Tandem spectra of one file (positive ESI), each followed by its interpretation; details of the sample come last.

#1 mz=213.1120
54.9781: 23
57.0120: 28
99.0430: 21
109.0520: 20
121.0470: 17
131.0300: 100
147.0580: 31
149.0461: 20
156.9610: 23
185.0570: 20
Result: Formula: undetermined. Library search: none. Retention time: 10.2 min.

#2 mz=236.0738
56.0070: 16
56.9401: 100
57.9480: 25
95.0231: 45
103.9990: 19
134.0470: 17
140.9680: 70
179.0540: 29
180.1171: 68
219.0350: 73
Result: Formula: undetermined. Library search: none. Retention time: 10.1 min.

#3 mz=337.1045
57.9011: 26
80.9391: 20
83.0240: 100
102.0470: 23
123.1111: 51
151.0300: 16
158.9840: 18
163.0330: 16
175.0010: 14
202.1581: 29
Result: Formula: undetermined. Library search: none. Retention time: 10.1 min.

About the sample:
Sample origin: Homo sapiens
Mass spectrometer: Orbitrap Eclipse
Sample: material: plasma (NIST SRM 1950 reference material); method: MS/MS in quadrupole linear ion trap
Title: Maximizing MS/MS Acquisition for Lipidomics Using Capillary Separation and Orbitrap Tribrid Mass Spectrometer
Tags: lipidomics, nanoLC, tribrid instrument
MassIVE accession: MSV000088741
